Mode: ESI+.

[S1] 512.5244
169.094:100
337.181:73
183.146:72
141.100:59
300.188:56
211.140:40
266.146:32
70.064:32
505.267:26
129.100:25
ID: Low-mass fragments fit 70.064 C4H8N+. Possible markers: 70.064 (proline immonium). No confident formula. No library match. Eluted at 3.2 min.

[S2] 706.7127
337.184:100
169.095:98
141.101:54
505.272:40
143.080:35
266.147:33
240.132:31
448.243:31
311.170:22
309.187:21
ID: No confident formula. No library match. Eluted at 3.3 min.

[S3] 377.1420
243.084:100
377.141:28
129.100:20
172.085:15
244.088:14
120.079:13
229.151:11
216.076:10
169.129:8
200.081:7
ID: [M+H]+ of C17H20N4O6; best candidate, uncertain: Riboflavin, Cc1cc2nc3c(=O)[nH]c(=O)nc-3n(CC(O)C(O)C(O)CO)c2cc1C. Likely class: Pteridines and derivatives. Confidence 0.68. Eluted at 3.3 min.
Ranked candidates for C17H20N4O6 [M+H]+: Riboflavin, Cc1cc2nc3c(=O)[nH]c(=O)nc-3n(CC(O)C(O)C(O)CO)c2cc1C, p=0.68; Cc1cc2nc3[nH]c(=O)n(CC(O)C(O)C(O)CO)c(=O)c3nc2cc1C, p=0.10; Cc1cc2nc(-c3nnco3)c(=O)n(CC(O)C(O)C(O)CO)c2cc1C, p=0.07; Cc1cccc2c1nc1c(=O)n(C)c(=O)nc-1n2CC(O)C(O)C(O)CO, p=0.04; something else, p=0.11
Peak formulas, by exact mass: 377.141 C17H21N4O6+ (precursor); 243.084 C11H15O6+; 216.076 C11H10N3O2+; 200.081 C11H10N3O+; 120.079 C8H10N+

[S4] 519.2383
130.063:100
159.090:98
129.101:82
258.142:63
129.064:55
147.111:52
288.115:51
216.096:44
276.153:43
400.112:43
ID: Low-mass fragments fit 147.111 C6H15N2O2+. No confident formula. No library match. Eluted at 3.3 min.

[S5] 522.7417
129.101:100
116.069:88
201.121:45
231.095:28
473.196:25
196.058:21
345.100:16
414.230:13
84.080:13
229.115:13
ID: Low-mass fragments fit 116.069 C5H10NO2+, 84.080 C5H10N+. No confident formula. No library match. Eluted at 3.3 min.

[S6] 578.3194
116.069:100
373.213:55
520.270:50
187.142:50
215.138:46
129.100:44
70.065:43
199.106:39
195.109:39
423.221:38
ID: Low-mass fragments fit 116.069 C5H10NO2+, 70.065 C4H8N+. Possible markers: 70.065 (proline immonium). No confident formula. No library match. Eluted at 3.4 min.

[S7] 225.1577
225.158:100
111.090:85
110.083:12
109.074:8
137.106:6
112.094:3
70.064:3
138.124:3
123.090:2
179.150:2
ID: Ion formula C12H21N2O2+; adduct and structure open. A better scan would help confirm this. Confidence 0.91. Eluted at 3.4 min.
Peak formulas, by exact mass: 225.158 C12H21N2O2+ (precursor); 137.106 C8H13N2+ (C4H8O2 lost); 111.090 C6H11N2+; 109.074 C6H9N2+

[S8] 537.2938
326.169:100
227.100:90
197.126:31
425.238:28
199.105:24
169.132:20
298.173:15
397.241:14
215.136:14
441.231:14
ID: No confident formula. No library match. Eluted at 3.4 min.

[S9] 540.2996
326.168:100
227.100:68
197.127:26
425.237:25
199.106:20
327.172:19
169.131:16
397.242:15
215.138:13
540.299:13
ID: No confident formula. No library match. Eluted at 3.4 min.

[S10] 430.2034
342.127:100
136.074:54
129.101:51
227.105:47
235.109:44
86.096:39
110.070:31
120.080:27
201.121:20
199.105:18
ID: Low-mass fragments fit 120.080 C8H10N+, 86.096 C5H12N+. Possible markers: 120.080 (phenylalanine immonium), 86.096 (leucine or isoleucine immonium). No confident formula. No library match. Eluted at 3.5 min.

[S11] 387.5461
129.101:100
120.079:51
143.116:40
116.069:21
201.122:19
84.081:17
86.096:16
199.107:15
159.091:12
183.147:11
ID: Low-mass fragments fit 116.069 C5H10NO2+, 86.096 C5H12N+, 84.081 C5H10N+. Possible markers: 86.096 (leucine or isoleucine immonium), 84.081 (lysine or pipecolate immonium). No confident formula. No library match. Eluted at 3.5 min.

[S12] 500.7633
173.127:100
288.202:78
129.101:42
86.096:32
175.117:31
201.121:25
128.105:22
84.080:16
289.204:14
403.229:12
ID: Low-mass fragments fit 86.096 C5H12N+, 84.080 C5H10N+. Possible markers: 86.096 (leucine or isoleucine immonium), 84.080 (lysine or pipecolate immonium). No confident formula. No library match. Eluted at 3.5 min.

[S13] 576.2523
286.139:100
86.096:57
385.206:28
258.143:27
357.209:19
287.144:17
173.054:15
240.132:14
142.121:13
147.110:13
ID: Low-mass fragments fit 173.054 C6H9N2O4+, 86.096 C5H12N+. Possible markers: 86.096 (leucine or isoleucine immonium). No confident formula. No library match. Eluted at 3.5 min.

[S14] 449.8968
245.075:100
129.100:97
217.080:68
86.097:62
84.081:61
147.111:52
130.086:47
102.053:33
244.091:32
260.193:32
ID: Low-mass fragments fit 147.111 C6H15N2O2+, 86.097 C5H12N+, 84.081 C5H10N+. Possible markers: 86.097 (leucine or isoleucine immonium), 84.081 (lysine or pipecolate immonium). No confident formula. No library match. Eluted at 3.6 min.

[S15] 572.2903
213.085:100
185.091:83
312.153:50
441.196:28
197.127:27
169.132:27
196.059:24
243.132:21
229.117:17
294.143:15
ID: No confident formula. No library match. Eluted at 3.6 min.

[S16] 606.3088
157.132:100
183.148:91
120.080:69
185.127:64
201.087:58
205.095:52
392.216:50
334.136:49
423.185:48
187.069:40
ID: Low-mass fragments fit 120.080 C8H10N+. Possible markers: 120.080 (phenylalanine immonium). No confident formula. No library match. Eluted at 3.7 min.

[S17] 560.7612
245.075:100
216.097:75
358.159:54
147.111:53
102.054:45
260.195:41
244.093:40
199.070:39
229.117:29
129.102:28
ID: Low-mass fragments fit 102.054 C4H8NO2+. No confident formula. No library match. Eluted at 3.7 min.

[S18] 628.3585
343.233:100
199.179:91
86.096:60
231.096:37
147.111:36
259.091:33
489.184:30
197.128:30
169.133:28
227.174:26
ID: Low-mass fragments fit 86.096 C5H12N+. Possible markers: 86.096 (leucine or isoleucine immonium). No confident formula. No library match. Eluted at 3.7 min.

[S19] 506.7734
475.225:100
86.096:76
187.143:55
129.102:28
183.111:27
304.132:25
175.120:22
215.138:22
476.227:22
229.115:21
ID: Low-mass fragments fit 86.096 C5H12N+. Possible markers: 86.096 (leucine or isoleucine immonium). No confident formula. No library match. Eluted at 3.8 min.

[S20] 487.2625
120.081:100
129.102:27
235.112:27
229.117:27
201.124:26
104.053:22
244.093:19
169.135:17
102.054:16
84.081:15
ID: Low-mass fragments fit 120.081 C8H10N+, 102.054 C4H8NO2+, 84.081 C5H10N+. Possible markers: 120.081 (phenylalanine immonium). No confident formula. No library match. Eluted at 3.9 min.

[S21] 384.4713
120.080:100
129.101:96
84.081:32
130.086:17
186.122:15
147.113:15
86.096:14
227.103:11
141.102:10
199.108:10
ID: Low-mass fragments fit 120.080 C8H10N+, 86.096 C5H12N+, 84.081 C5H10N+. Possible markers: 120.080 (phenylalanine immonium), 84.081 (lysine or pipecolate immonium). No confident formula. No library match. Eluted at 3.9 min.

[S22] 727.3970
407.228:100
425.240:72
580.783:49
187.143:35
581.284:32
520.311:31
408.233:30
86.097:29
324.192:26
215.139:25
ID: Low-mass fragments fit 86.097 C5H12N+. Possible markers: 86.097 (leucine or isoleucine immonium). No confident formula. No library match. Eluted at 4.0 min.

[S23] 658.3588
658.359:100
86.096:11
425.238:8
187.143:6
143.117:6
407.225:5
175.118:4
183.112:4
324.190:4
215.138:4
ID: Low-mass fragments fit 86.096 C5H12N+. Possible markers: 86.096 (leucine or isoleucine immonium). No confident formula. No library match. Eluted at 4.0 min.

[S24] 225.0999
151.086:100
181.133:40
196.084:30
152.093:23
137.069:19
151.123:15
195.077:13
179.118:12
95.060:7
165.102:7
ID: Likely N-Acetyltryptamine, CC(=O)NCCc1c[nH]c2ccccc12 (C12H14N2O, [M+Na]+). Likely class: Indoles and derivatives. This ion alone may not settle the call. Confidence 0.87. Eluted at 4.0 min.
Peak formulas, by exact mass: 165.102 C9H13N2O+ (C3HNa lost); 152.093 C8H12N2O+•; 151.086 C8H11N2O+ (C4H3Na lost); 95.060 C5H7N2+

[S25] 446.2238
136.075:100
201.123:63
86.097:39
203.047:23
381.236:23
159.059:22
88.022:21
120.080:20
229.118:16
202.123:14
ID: Low-mass fragments fit 120.080 C8H10N+, 86.097 C5H12N+. Possible markers: 120.080 (phenylalanine immonium), 86.097 (leucine or isoleucine immonium). No confident formula. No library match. Eluted at 4.0 min.

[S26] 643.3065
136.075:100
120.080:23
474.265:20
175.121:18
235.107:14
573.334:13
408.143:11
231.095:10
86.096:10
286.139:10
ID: Low-mass fragments fit 120.080 C8H10N+, 86.096 C5H12N+. Possible markers: 120.080 (phenylalanine immonium). No confident formula. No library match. Eluted at 4.1 min.

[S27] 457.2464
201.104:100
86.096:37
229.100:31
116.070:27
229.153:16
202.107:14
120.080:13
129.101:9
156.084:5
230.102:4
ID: Low-mass fragments fit 120.080 C8H10N+, 116.070 C5H10NO2+, 86.096 C5H12N+. Possible markers: 86.096 (leucine or isoleucine immonium). No confident formula. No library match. Eluted at 4.1 min.

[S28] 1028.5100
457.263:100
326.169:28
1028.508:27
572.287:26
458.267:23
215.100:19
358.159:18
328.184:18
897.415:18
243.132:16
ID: Ion formula probably C45H74N9O18+. Confidence 0.64. Eluted at 4.3 min.
Peak formulas, by exact mass: 1028.508 C45H74N9O18+ (precursor); 243.132 C11H19N2O4+

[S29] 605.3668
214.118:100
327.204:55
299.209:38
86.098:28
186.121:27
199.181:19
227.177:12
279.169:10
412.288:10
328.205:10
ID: No confident formula. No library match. Eluted at 4.5 min.

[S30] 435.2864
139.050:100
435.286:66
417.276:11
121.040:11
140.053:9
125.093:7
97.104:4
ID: C24H39N2O5+; most likely C24H38N2O5 as [M+H]+. No structure assigned. Confidence 0.83. Eluted at 5.8 min.
Ranked candidates for C24H38N2O5 [M+H]+: O=C(O)CCCCCCCCCCCCCCCCC(=O)Nc1ncccc1C(=O)O (in silico), p=0.11; something else, p=0.89
Peak formulas, by exact mass: 435.286 C24H39N2O5+ (precursor); 417.276 C24H37N2O4+ (H2O lost); 139.050 C6H7N2O2+; 121.040 C6H5N2O+

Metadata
Source given for the study: food metagenome
Acquired on: maXis
Study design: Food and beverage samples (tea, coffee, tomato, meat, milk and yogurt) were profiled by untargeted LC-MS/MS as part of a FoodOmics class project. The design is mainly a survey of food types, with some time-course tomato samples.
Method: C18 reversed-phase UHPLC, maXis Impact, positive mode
Extract: ethanol
Material: beef
Title: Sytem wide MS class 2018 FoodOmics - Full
